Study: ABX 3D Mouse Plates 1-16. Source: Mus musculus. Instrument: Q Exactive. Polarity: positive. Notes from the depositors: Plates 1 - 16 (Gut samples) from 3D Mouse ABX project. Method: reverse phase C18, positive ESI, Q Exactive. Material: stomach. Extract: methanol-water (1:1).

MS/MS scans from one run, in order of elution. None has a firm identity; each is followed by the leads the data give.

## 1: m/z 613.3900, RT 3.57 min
55.0547/0.10 <C4H7+>
56.0500/0.04 <C3H6N+>
60.0448/0.05 <C2H6NO+>
70.0654/0.84 <C4H8N+>
72.0810/0.66 <C4H10N+>
84.0445/0.25 <C4H6NO+>
84.0808/0.37 <C5H10N+>
86.0965/1.00 <C5H12N+>
87.1000/0.13
91.9270/0.04
101.0710/0.10 <C4H9N2O+>
102.0549/0.16 <C4H8NO2+>
110.0715/0.32 <C5H8N3+>
115.0867/0.04 <C5H11N2O+>
120.0807/0.17 <C8H10N+>
129.0662/0.04
129.1022/0.34 <C6H13N2O+>
136.0761/0.05 <C8H10NO+>
159.0914/0.06 <C10H11N2+>
169.0968/0.03
183.1130/0.04
183.1496/0.15 <C10H19N2O+>
211.1443/0.09 <C11H19N2O2+>
226.1183/0.03
229.1539/0.20 <C11H21N2O3+>
237.1344/0.04
272.1618/0.04
330.2027/0.04 <C15H28N3O5+>
-> Ion formula probably C29H53N6O8+. Another ion of the same compound would help confirm this. (p = 0.81)

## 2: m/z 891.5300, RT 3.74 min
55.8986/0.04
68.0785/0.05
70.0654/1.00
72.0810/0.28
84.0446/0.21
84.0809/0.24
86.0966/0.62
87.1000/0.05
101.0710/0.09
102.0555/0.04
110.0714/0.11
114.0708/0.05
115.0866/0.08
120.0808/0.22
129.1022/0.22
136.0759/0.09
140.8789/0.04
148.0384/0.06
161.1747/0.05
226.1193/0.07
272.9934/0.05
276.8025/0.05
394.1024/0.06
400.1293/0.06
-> Low-mass fragments fit 136.0759 C8H10NO+, 129.1022 C6H13N2O+, 120.0808 C8H10N+, 115.0866 C5H11N2O+, 110.0714 C5H8N3+, 101.0710 C4H9N2O+, 86.0966 C5H12N+, 84.0809 C5H10N+, 84.0446 C4H6NO+, 72.0810 C4H10N+, 70.0654 C4H8N+. Commonly read as 120.0808 (phenylalanine immonium), 86.0966 (leucine or isoleucine immonium), 84.0809 (lysine or pipecolate immonium), though other structures fit.

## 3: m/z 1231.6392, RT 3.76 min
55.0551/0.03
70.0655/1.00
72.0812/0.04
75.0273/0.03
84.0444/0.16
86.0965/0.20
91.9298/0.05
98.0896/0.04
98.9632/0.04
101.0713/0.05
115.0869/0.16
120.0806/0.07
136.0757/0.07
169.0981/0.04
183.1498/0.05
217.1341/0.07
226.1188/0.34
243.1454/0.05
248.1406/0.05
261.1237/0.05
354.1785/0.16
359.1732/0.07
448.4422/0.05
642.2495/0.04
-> Low-mass fragments fit 136.0757 C8H10NO+, 120.0806 C8H10N+, 115.0869 C5H11N2O+, 101.0713 C4H9N2O+, 86.0965 C5H12N+, 84.0444 C4H6NO+, 70.0655 C4H8N+. Commonly read as 86.0965 (leucine or isoleucine immonium), 84.0444 (glutamate or glutamine fragment), 70.0655 (proline immonium), though other structures fit.

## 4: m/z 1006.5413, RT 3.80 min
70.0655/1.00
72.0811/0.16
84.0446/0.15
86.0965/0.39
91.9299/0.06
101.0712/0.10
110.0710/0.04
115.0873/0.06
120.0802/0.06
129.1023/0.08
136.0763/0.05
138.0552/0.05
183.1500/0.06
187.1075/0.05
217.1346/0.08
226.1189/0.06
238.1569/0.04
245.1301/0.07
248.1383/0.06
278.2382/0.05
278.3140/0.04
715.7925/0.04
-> Low-mass fragments fit 129.1023 C6H13N2O+, 120.0802 C8H10N+, 101.0712 C4H9N2O+, 86.0965 C5H12N+, 84.0446 C4H6NO+, 72.0811 C4H10N+, 70.0655 C4H8N+. Commonly read as 86.0965 (leucine or isoleucine immonium), 84.0446 (glutamate or glutamine fragment), 70.0655 (proline immonium), though other structures fit.

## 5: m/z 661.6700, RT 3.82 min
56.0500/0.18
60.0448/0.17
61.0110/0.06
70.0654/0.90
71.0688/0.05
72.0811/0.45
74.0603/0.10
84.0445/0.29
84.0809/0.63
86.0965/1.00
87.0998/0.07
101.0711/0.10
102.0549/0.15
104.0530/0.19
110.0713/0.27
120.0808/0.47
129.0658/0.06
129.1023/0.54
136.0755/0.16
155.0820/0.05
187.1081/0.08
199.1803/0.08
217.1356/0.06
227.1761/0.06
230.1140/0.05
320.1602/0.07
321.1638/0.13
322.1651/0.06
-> Low-mass fragments fit 155.0820 C7H11N2O2+, 136.0755 C8H10NO+, 129.1023 C6H13N2O+, 129.0658 C5H9N2O2+, 120.0808 C8H10N+, 110.0713 C5H8N3+, 102.0549 C4H8NO2+, 101.0711 C4H9N2O+, 86.0965 C5H12N+, 84.0809 C5H10N+, 84.0445 C4H6NO+, 74.0603 C3H8NO+, 72.0811 C4H10N+, 70.0654 C4H8N+, 60.0448 C2H6NO+, 56.0500 C3H6N+. Commonly read as 136.0755 (tyrosine immonium), 120.0808 (phenylalanine immonium), 110.0713 (histidine immonium), though other structures fit.

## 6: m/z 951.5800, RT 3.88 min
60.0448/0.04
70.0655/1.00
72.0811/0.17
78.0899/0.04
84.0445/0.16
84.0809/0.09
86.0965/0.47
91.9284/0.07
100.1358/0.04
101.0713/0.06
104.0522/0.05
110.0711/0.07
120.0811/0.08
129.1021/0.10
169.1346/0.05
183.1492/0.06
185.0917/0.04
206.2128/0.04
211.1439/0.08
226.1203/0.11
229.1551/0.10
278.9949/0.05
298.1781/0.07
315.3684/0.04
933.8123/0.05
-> Low-mass fragments fit 129.1021 C6H13N2O+, 120.0811 C8H10N+, 110.0711 C5H8N3+, 101.0713 C4H9N2O+, 86.0965 C5H12N+, 84.0809 C5H10N+, 84.0445 C4H6NO+, 72.0811 C4H10N+, 70.0655 C4H8N+. Commonly read as 86.0965 (leucine or isoleucine immonium), 84.0445 (glutamate or glutamine fragment), 70.0655 (proline immonium), though other structures fit.

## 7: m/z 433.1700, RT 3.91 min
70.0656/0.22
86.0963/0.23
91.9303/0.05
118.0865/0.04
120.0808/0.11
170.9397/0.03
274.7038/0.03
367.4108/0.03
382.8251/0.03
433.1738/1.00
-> Low-mass fragments fit 120.0808 C8H10N+, 118.0865 C5H12NO2+, 86.0963 C5H12N+, 70.0656 C4H8N+. Commonly read as 120.0808 (phenylalanine immonium), 86.0963 (leucine or isoleucine immonium), 70.0656 (proline immonium), though other structures fit.

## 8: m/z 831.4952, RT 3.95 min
56.0500/0.04
70.0654/1.00 <C4H8N+>
72.0811/0.28 <C4H10N+>
76.9654/0.03
84.0447/0.24 <C4H6NO+>
84.0810/0.30 <C5H10N+>
86.0966/0.48 <C5H12N+>
101.0713/0.05 <C4H9N2O+>
102.0551/0.04 <C4H8NO2+>
104.0528/0.03
110.0713/0.17 <C5H8N3+>
115.0866/0.05 <C5H11N2O+>
120.0810/0.15 <C8H10N+>
129.0661/0.04 <C5H9N2O2+>
129.1020/0.24 <C6H13N2O+>
136.0757/0.04 <C8H10NO+>
143.1192/0.03
190.0625/0.04
209.0906/0.03
213.1261/0.04
214.1564/0.04
482.3193/0.04
626.4703/0.04
-> Tentatively CCC(C)C(NC(=O)C(N)CO)C(=O)NC(C(=O)N1CCCC1C(=O)NCC(=O)NC(CC(C)C)C(=O)N1CCCC1C(=O)NC(CC(C)C)C(=O)O)C(C)CC or a related isomer (C39H68N8O10, [M+Na]+). Another ion of the same compound would help confirm this. (p = 0.50)

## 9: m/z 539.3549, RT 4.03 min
70.0654/0.20 <C4H8N+>
72.0810/0.05 <C4H10N+>
84.0810/0.05 <C5H10N+>
86.0966/1.00 <C5H12N+>
91.9262/0.04
129.1026/0.04 <C6H13N2O+>
143.0811/0.04
143.1181/0.16 <C7H15N2O+>
148.0041/0.42
155.0819/0.03
173.8890/0.03
177.9936/0.04
183.1495/0.04
185.1278/0.11 <C9H17N2O2+>
197.1287/0.04 <C10H17N2O2+>
199.1810/0.05 <C11H23N2O+>
200.1034/0.16 <C8H14N3O3+>
227.1757/0.05 <C12H23N2O2+>
242.1504/0.14 <C11H20N3O3+>
268.1660/0.06 <C13H22N3O3+>
284.1980/0.04
285.1922/0.17 <C13H25N4O3+>
310.2104/0.03
313.1873/0.19 <C14H25N4O4+>
355.2334/0.05 <C17H31N4O4+>
381.2484/0.04
398.2811/0.11 <C24H36N3O2+>
426.2711/0.12 <C20H36N5O5+>
-> Ion C26H47N6O6+, likely [M+H]+ of C26H46N6O6; structure open. Class: Carboxylic acids and derivatives. (p = 0.86)

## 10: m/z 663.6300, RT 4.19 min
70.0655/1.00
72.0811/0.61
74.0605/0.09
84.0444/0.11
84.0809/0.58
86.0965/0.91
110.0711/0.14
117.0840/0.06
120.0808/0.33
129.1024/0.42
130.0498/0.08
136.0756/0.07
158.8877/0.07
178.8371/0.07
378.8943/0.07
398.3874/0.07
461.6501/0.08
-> Low-mass fragments fit 136.0756 C8H10NO+, 130.0498 C5H8NO3+, 129.1024 C6H13N2O+, 120.0808 C8H10N+, 110.0711 C5H8N3+, 86.0965 C5H12N+, 84.0809 C5H10N+, 84.0444 C4H6NO+, 74.0605 C3H8NO+, 72.0811 C4H10N+, 70.0655 C4H8N+. Commonly read as 120.0808 (phenylalanine immonium), 86.0965 (leucine or isoleucine immonium), 84.0809 (lysine or pipecolate immonium), though other structures fit.

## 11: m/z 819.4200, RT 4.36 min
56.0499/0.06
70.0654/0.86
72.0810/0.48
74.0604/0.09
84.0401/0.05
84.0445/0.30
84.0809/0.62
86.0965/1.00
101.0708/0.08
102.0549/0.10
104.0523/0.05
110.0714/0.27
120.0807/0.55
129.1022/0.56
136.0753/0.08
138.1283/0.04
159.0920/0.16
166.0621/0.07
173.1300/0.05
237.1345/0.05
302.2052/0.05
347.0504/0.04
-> Low-mass fragments fit 159.0920 C10H11N2+, 129.1022 C6H13N2O+, 120.0807 C8H10N+, 110.0714 C5H8N3+, 102.0549 C4H8NO2+, 101.0708 C4H9N2O+, 86.0965 C5H12N+, 84.0809 C5H10N+, 84.0445 C4H6NO+, 74.0604 C3H8NO+, 72.0810 C4H10N+, 70.0654 C4H8N+, 56.0499 C3H6N+. Commonly read as 159.0920 (tryptophan immonium), 120.0807 (phenylalanine immonium), 110.0714 (histidine immonium), though other structures fit.

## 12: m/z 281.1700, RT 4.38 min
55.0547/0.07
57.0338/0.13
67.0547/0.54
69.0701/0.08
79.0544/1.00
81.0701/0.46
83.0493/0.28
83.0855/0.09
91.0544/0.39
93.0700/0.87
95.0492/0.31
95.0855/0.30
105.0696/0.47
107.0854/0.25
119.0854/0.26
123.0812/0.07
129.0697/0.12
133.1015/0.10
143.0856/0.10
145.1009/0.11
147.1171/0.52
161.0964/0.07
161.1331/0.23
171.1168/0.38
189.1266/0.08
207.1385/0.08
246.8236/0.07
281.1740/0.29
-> Formula candidates: C11H25N2O6+ (score 0.09, explains 90%). Low-mass fragments fit 161.1331 C12H17+, 147.1171 C11H15+, 133.1015 C10H13+, 119.0854 C9H11+, 107.0854 C8H11+, 95.0855 C7H11+, 95.0492 C6H7O+, 93.0700 C7H9+, 91.0544 C7H7+, 83.0855 C6H11+, 83.0493 C5H7O+, 81.0701 C6H9+, 79.0544 C6H7+, 69.0701 C5H9+, 67.0547 C5H7+, 57.0338 C3H5O+, 55.0547 C4H7+. Commonly read as 91.0544 (benzyl or tropylium), though other structures fit.

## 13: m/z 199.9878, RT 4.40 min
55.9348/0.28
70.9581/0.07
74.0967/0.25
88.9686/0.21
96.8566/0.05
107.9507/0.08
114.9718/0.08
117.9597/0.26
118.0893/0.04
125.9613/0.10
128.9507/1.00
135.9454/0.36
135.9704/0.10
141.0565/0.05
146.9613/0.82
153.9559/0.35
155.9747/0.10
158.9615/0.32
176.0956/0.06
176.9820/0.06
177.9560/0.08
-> Reads as inorganic or metal-containing ion. (p = 0.80)

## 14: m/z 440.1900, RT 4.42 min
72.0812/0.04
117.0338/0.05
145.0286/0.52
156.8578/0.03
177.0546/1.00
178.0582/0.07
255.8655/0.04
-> Formula candidates: C21H30NO9+ (score 0.32, explains 77%).

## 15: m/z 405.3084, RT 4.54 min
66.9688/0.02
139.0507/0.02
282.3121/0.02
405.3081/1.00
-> Ion formula C22H42N2NaO3+; adduct and structure open. Another ion of the same compound would help confirm this.

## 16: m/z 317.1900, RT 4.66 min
84.9595/0.07
86.0965/0.27 <C5H12N+>
97.8890/0.06
100.1119/0.10 <C6H14N+>
111.0688/0.06
125.0915/0.07
140.1068/0.06 <C8H14NO+>
141.0734/0.13 <C8H13S+>
158.1001/1.00 <C8H16NS+>
172.0791/0.22 <C8H14NOS+>
218.0837/0.06 <C9H16NO3S+ loss of C6H13N>
299.8943/0.06
300.1622/0.07 <C15H26NO3S+ loss of NH3>
317.1869/0.42 <precursor>
-> Ion C15H29N2O3S+, likely [M+H]+ of C15H28N2O3S; structure open. Class: Carboxylic acids and derivatives. (p = 0.89)

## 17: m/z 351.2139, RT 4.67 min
52.8970/0.02
61.9484/0.03
67.0546/0.03 <C5H7+>
71.0854/0.03 <C5H11+>
79.0544/0.05 <C6H7+>
81.0700/0.07 <C6H9+>
91.9274/0.05
93.0483/0.03
93.0699/0.05 <C7H9+>
95.0494/0.04 <C6H7O+>
95.0857/0.13 <C7H11+>
99.0805/0.04 <C6H11O+>
105.0700/0.04 <C8H9+>
107.0861/0.04 <C8H11+>
121.1012/0.04 <C9H13+>
162.0548/0.13
277.2174/0.04
325.8940/0.03
351.2143/1.00 <precursor>
-> Ion formula probably C18H32NaO5+. This spectrum alone may not be enough to confirm it. (p = 0.51)

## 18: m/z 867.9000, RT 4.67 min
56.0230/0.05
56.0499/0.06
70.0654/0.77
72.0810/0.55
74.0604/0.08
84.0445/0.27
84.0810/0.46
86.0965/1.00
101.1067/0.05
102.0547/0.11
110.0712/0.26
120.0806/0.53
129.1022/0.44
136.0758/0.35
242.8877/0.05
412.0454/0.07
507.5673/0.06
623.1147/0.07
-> Low-mass fragments fit 136.0758 C8H10NO+, 129.1022 C6H13N2O+, 120.0806 C8H10N+, 110.0712 C5H8N3+, 102.0547 C4H8NO2+, 86.0965 C5H12N+, 84.0810 C5H10N+, 84.0445 C4H6NO+, 74.0604 C3H8NO+, 72.0810 C4H10N+, 70.0654 C4H8N+, 56.0499 C3H6N+. Commonly read as 136.0758 (tyrosine immonium), 120.0806 (phenylalanine immonium), 110.0712 (histidine immonium), though other structures fit.

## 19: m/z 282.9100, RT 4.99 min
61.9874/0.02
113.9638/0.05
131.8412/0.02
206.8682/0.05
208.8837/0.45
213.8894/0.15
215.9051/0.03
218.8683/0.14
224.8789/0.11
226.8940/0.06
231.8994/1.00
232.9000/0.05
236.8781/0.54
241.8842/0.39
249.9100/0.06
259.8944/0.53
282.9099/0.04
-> Reads as inorganic or metal-containing ion. (p = 0.80)
